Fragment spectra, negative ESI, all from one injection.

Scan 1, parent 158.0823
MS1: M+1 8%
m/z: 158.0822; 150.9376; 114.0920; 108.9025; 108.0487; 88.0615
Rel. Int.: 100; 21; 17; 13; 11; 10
Neutral losses: CO2 to 114.0920. Ion C7H12NO3-, likely [M-H]- of C7H13NO3; structure open. RT 4.0 min. Collision energy 25.

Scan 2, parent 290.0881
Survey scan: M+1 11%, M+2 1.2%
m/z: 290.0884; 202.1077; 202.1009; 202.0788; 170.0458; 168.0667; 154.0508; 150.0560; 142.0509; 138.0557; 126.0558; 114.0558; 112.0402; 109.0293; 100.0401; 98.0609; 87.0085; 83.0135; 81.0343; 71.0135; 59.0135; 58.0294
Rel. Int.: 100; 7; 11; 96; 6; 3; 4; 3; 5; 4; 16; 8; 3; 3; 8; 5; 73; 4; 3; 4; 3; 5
Neutral losses: C8H13NO5 to 87.0085. Tentative composition C11H16NO8-. The call may need more than this one scan. RT 4.0 min. Collision energy 25.

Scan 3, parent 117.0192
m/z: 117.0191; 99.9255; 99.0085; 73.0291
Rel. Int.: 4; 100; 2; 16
Ion C4H5O4-, likely [M-H]- of C4H6O4; structure open. The spectrum may be mixed. RT 4.3 min. Collision energy 25.

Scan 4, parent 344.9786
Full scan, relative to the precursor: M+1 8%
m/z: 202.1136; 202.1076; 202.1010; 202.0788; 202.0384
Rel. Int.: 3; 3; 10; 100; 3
Tentative formulas, best first: C16H11BrClN2-, score 0.20. RT 4.3 min. Collision energy 25.

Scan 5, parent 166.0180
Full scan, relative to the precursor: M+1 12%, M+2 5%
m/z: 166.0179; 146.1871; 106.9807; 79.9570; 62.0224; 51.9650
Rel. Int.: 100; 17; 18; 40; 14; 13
Ion C4H8NO4S-, likely [M-H]- of C4H9NO4S; structure open. RT 4.5 min. Collision energy 25.
Ranked candidates for C4H9NO4S [M-H]-: N-Acetyltaurine, CC(=O)NCCS(=O)(=O)O (42%) | not listed (58%)

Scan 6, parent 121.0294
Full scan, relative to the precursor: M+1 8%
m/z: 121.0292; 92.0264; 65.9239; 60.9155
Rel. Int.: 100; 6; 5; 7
Ion C7H5O2-, likely [M-H]- of C7H6O2; structure open. RT 4.7 min. Collision energy 25.

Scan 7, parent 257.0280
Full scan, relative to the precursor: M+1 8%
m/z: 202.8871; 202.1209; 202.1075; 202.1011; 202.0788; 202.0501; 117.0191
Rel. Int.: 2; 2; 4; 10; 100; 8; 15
Tentative composition C8H10NaO8-. This ion alone may not settle the call. Some main peaks are unassigned, so the spectrum may be mixed. RT 4.9 min. Collision energy 25.

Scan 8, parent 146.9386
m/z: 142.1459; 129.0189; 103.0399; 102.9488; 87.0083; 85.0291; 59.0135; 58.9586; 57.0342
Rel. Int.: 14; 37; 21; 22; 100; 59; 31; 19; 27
No annotation. The spectrum may be mixed. RT 5.4 min. Collision energy 25.

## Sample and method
Sample origin: Homo sapiens
Instrument: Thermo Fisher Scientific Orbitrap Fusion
Sample: clinical group: maternal vitamin D sufficient (25-D >45 ng/mL); material: infant stool; extract: methanol; vitamin d status: High; sample source: Infant Stool MS Ionization; chromatography: Reversed phase; Phenomenex Luna C18 (100 mm x 1 mm, 3-micron, 100 angstrom Pore)
Title: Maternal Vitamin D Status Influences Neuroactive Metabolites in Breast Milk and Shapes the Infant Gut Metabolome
